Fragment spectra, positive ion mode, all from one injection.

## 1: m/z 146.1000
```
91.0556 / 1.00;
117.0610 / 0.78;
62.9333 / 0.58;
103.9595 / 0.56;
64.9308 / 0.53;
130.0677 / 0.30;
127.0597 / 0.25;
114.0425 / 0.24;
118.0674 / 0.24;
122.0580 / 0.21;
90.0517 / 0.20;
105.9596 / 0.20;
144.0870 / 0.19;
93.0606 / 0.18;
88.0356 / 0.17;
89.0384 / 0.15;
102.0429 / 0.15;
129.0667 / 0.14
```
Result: Mass differences fit C2H4 to 118.0674. Retention time: 337 s.

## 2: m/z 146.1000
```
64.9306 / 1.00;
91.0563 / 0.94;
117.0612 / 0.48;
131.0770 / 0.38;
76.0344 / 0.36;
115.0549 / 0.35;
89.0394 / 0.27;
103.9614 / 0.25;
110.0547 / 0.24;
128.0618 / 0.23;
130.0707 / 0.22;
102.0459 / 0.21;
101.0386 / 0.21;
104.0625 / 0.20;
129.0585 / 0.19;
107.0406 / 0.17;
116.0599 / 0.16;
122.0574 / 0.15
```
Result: Not annotated. Retention time: 337 s.

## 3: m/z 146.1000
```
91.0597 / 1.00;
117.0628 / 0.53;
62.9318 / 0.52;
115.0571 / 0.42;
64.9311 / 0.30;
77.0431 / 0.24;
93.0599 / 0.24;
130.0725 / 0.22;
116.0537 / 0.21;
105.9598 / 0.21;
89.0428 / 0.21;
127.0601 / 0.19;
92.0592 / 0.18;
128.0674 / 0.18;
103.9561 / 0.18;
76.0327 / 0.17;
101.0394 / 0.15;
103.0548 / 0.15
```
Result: Mass differences fit CH5N to 115.0571. Retention time: 338 s.

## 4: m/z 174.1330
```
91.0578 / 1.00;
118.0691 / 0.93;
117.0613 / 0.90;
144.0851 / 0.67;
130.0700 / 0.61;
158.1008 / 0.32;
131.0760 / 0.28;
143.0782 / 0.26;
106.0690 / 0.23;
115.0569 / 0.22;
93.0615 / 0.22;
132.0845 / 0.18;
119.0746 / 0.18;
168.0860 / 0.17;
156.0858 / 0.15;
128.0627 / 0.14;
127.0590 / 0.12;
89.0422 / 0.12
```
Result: Formula candidates: C9H20NS+, score 0.43. Mass differences fit C3H6 to 132.0845, C4H8 to 118.0691, C5H8 to 106.0690. Retention time: 338 s.

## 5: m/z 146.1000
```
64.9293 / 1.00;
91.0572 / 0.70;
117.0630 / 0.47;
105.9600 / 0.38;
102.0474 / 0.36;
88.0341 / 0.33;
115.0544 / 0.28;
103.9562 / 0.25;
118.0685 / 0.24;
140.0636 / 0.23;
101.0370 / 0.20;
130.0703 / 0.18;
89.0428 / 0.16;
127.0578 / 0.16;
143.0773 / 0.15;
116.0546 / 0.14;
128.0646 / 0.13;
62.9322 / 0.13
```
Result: Mass differences fit C2H4 to 118.0685. Retention time: 338 s.

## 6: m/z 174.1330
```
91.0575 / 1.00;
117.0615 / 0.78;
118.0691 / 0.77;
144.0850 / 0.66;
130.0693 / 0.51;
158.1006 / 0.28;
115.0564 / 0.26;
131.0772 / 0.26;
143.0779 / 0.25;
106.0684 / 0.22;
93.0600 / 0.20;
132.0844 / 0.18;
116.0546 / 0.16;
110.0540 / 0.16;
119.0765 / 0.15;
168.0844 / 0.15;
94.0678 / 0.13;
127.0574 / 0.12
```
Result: Formula candidates: C9H20NS+, score 0.37. Mass differences fit C3H6 to 132.0844, C4H8 to 118.0691. Retention time: 339 s.

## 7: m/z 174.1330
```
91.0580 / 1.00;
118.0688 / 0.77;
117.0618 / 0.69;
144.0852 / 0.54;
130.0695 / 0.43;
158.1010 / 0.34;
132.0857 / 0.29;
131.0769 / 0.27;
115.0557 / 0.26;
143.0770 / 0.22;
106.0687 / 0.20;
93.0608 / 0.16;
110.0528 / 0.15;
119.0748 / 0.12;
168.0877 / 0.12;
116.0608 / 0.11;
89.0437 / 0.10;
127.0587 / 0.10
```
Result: Formula candidates: C9H20NS+, score 0.47. Mass differences fit C3H6 to 132.0857, C4H8 to 118.0688, C5H8 to 106.0687. Retention time: 340 s.

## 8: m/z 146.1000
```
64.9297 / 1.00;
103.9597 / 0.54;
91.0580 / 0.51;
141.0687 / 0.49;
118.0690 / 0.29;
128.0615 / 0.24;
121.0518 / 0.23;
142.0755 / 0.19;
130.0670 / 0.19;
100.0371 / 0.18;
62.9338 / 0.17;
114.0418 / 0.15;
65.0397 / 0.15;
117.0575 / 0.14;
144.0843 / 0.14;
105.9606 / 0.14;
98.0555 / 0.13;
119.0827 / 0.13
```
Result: Mass differences fit C2H4 to 118.0690. Retention time: 341 s.

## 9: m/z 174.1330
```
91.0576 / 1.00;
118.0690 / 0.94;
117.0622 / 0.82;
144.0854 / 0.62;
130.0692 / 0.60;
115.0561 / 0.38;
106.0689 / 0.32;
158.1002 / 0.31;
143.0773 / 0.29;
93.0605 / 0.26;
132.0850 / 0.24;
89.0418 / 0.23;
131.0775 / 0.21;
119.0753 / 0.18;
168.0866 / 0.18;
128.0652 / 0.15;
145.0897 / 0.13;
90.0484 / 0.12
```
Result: Formula candidates: C9H20NS+, score 0.47. Mass differences fit C3H6 to 132.0850, C4H8 to 118.0690, C5H8 to 106.0689. Retention time: 341 s.

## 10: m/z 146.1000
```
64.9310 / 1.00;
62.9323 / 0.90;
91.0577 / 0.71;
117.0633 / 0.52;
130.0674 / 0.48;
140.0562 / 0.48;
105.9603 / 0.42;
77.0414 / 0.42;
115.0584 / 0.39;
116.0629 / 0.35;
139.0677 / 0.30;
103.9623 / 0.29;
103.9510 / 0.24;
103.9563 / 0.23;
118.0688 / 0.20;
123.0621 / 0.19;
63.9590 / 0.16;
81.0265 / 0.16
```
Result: Mass differences fit CH5N to 115.0584. Retention time: 343 s.

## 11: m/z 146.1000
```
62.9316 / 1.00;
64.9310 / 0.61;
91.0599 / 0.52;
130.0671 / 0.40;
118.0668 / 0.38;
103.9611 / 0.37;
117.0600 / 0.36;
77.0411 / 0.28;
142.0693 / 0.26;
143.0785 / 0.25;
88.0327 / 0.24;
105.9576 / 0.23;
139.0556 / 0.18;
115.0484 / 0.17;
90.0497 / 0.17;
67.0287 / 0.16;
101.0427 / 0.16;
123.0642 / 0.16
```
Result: Mass differences fit C2H7N to 101.0427. Retention time: 344 s.

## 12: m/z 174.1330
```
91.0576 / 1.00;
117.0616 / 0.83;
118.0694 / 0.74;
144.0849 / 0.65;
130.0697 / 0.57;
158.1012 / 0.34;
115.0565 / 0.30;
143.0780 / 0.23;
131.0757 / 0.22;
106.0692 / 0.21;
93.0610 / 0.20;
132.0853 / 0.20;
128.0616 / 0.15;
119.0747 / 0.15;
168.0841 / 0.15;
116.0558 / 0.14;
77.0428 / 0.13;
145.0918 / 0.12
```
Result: Formula candidates: C9H20NS+, score 0.37. Mass differences fit C3H6 to 132.0853, C4H8 to 118.0694, C5H8 to 106.0692. Retention time: 344 s.

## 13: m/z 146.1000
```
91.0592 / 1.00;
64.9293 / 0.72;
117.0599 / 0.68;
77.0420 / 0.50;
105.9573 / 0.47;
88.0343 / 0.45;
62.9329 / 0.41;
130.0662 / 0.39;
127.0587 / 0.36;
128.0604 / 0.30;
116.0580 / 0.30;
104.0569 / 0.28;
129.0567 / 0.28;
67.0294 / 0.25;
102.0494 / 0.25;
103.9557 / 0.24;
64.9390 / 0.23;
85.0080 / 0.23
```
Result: No annotation. Retention time: 345 s.

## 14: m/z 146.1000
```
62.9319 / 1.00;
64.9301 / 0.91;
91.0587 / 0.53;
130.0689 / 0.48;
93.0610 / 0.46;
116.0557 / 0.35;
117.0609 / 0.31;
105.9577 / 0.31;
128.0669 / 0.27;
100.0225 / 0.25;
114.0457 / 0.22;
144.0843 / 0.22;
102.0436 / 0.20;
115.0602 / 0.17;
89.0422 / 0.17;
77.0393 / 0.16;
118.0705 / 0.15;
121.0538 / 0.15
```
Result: Not annotated. Retention time: 345 s.

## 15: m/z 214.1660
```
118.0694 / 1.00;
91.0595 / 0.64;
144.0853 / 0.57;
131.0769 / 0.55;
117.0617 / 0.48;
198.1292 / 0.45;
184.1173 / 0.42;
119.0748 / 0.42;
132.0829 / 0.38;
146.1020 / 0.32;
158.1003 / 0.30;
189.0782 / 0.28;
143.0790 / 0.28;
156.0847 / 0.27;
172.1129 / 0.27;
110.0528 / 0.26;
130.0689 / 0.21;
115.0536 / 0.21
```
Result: Mass differences fit C5H8 to 146.1020. Retention time: 346 s.

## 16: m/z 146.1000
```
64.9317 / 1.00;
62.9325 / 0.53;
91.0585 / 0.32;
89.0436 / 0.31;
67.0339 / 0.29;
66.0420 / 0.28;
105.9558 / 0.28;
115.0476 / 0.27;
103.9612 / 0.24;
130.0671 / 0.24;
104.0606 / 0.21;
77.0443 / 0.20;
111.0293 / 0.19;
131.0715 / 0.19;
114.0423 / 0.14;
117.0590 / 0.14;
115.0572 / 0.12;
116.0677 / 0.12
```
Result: Mass differences fit CH5N to 115.0572. Retention time: 347 s.

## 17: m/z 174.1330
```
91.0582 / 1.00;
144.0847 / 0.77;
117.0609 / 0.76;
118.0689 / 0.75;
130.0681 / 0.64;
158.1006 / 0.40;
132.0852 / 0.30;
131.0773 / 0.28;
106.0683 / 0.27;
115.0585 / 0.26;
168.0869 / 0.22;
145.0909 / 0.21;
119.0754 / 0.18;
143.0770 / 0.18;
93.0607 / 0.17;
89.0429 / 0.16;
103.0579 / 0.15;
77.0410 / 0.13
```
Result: Formula candidates: C9H20NS+, score 0.37. Mass differences fit C3H6 to 132.0852, C4H8 to 118.0689, C3H9N to 115.0585. Retention time: 347 s.

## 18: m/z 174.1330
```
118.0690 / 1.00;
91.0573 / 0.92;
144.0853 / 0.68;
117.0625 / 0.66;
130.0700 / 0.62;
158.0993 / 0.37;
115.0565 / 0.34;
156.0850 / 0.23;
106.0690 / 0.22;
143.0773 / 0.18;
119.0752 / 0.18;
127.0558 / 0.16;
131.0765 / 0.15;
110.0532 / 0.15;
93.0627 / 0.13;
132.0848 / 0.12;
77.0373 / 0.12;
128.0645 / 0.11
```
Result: Mass differences fit C3H6 to 132.0848, C4H8 to 118.0690, C5H8 to 106.0690. Retention time: 348 s.

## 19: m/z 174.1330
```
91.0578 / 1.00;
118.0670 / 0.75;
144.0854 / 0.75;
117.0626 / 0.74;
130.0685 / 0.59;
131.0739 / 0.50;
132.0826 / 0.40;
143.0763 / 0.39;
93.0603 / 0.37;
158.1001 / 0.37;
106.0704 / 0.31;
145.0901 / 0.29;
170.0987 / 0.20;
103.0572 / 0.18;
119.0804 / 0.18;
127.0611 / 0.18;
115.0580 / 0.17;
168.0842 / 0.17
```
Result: Mass differences fit C3H9N to 115.0580, C5H8 to 106.0704. Retention time: 349 s.

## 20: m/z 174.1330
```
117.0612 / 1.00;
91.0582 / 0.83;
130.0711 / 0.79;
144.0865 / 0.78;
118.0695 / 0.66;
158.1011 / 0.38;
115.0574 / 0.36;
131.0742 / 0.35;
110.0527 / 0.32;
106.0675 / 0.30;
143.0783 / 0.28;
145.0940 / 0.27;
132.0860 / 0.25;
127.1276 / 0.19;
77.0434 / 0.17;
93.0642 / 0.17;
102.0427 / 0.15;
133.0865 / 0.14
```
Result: Mass differences fit C3H6 to 132.0860, C4H8 to 118.0695. Retention time: 349 s.

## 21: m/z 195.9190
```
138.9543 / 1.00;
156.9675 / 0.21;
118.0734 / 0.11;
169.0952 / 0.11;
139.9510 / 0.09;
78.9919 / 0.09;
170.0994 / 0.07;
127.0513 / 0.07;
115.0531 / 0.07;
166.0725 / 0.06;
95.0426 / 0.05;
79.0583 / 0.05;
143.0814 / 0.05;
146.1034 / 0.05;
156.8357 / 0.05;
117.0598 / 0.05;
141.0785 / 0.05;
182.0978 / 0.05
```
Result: Likely inorganic or metal-containing ion. This scan alone may not settle the call. Estimated probability 0.78. Retention time: 357 s.

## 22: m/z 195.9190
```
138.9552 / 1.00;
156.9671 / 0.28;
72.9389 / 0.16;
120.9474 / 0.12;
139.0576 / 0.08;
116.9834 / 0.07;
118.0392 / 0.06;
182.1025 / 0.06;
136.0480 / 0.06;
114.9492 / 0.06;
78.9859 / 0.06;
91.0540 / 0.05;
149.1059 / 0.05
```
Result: Likely inorganic or metal-containing ion. Estimated probability 0.80. Retention time: 361 s.

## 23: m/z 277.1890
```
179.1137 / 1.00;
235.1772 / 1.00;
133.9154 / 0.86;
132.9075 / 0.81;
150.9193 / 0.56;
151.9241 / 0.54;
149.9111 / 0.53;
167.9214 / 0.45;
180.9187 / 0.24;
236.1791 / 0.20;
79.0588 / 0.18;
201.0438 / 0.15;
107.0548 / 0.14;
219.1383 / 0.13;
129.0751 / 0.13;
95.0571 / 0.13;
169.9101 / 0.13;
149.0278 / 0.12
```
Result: Mass differences fit C2H2O to 235.1772. Retention time: 365 s.

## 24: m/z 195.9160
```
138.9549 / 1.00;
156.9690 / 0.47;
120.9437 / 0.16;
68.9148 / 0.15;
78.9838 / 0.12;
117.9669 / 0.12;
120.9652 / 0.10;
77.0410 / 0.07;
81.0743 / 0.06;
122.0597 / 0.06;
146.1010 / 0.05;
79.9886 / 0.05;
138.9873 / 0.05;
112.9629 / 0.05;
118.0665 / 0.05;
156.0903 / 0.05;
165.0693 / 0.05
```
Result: Likely inorganic or metal-containing ion. Estimated probability 0.80. Retention time: 365 s.

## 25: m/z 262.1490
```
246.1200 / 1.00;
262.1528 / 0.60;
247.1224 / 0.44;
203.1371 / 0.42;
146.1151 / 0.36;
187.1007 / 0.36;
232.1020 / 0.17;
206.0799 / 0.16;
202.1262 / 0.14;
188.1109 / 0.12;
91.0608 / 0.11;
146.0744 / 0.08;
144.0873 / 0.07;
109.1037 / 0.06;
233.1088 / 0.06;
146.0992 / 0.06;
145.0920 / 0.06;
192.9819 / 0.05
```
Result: Mass differences fit C2H4O2 to 202.1262. Retention time: 366 s.

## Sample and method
Organism: Rhizoctonia solani
MS platform: Xevo G2 Q-Tof
Preparation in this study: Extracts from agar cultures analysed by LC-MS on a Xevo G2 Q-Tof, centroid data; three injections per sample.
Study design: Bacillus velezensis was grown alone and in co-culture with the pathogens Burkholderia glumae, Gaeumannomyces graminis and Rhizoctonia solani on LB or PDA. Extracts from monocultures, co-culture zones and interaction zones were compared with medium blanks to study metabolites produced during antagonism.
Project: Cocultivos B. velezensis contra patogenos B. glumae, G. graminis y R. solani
